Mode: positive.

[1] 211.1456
major (>50%): 211.144 [C11H19N2O2+ precursor] | moderate (10-50%): 183.149 [C10H19N2O+ (CO lost)] | minor (<10%): 138.128 [C9H16N+ (C2H3NO2 lost)], 166.121 [C10H16NO+ (CH3NO lost)], 179.064, 183.117, 193.166
Result: C11H19N2O2+; most likely C11H18N2O2 as [M+H]+. No structure assigned. This scan alone may not settle the call. Elutes at 0.8 min.
Possible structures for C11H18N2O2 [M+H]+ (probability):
  25% Cyclo(proline-leucine), CC(C)CC1NC(=O)C2CCCN2C1=O
  75% none of these

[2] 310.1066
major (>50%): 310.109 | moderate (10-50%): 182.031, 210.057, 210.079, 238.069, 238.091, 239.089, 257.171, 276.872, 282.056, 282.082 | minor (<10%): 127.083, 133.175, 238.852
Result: Best ion formula, uncertain: C18H16NO4+. This scan alone may not settle the call. Some main peaks are unassigned, so the spectrum may be mixed. Elutes at 2.5 min.

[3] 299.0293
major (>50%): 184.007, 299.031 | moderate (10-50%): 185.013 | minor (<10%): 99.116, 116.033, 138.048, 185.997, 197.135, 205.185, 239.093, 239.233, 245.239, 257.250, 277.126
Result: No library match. Ranked ion formulas (unconfirmed): C11H11N2O6S+, score 0.10. Small ions: 116.033 C4H6NO3+. Elutes at 2.7 min.

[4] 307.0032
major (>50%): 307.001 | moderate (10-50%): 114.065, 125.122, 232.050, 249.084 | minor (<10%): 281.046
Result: Ion formula C10H9ClN4NaO2S+; adduct and structure open. This ion alone may not settle the call. Elutes at 2.8 min.

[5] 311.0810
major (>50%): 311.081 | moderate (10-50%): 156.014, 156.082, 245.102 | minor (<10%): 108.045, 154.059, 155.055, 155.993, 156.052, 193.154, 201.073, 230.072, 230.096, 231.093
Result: C12H15N4O4S+; most likely C12H14N4O4S as [M+H]+. No structure assigned. Elutes at 3.5 min.

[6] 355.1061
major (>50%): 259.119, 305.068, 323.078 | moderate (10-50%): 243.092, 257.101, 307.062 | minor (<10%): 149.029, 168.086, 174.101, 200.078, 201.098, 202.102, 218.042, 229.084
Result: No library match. Ranked ion formulas (unconfirmed): C14H19N4O5S+, score 0.09. Precursor loses CH4O to 323.078. Elutes at 3.9 min.

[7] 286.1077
major (>50%): 268.096 [C16H14NO3+ (H2O lost)] | moderate (10-50%): 269.094, 286.112 | minor (<10%): 144.947, 184.125, 187.110 [C13H15O+ (C3HNO3 lost)], 198.148, 209.101, 212.111, 224.062, 225.137, 258.806, 268.029, 270.100
Result: Best ion formula, uncertain: C16H16NO4+. This scan alone may not settle the call. Elutes at 4.5 min.
Possible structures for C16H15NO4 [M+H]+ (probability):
  11% Coumarin 343, O=C(O)c1cc2cc3c4c(c2oc1=O)CCCN4CCC3
  89% none of these

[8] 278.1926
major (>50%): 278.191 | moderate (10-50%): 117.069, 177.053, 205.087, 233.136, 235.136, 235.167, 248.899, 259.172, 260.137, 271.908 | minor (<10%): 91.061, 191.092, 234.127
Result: Ion formula C20H24N+; adduct and structure open. This scan alone may not settle the call. Elutes at 4.9 min.

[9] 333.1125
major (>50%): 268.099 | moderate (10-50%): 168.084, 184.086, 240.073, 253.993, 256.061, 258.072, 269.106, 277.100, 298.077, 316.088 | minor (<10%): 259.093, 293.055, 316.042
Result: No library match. Formula: undetermined. Precursor loses NH3 to 316.088, H2O + NH3 to 298.077. Elutes at 5.1 min.

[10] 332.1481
major (>50%): 149.061 [C9H9O2+ (C9H13NO3 lost)] | moderate (10-50%): 136.930, 154.949, 206.982, 312.310, 330.161 | minor (<10%): 109.076, 254.067, 274.715, 314.685, 315.124 [C18H19O5+ (NH3 lost)]
Result: C18H18O5, seen as [M+NH4]+; assigned to Diethylene glycol dibenzoate, O=C(OCCOCCOC(=O)c1ccccc1)c1ccccc1. Class: Benzene and substituted derivatives. This scan alone may not settle the call. Elutes at 5.4 min.
Possible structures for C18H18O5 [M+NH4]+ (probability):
  90% Diethylene glycol dibenzoate, O=C(OCCOCCOC(=O)c1ccccc1)c1ccccc1
  10% none of these

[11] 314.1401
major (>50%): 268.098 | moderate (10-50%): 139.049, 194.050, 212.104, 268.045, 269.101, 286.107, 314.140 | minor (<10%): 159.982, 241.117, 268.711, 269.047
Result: Probably not a sample metabolite as such: calcium adduct ion, CaC17H24NO2+. Elutes at 5.6 min.

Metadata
Mass spectrometer: maXis
Run type: pooled QC
Title: Staphylococcus healthy skin isolates
Accession: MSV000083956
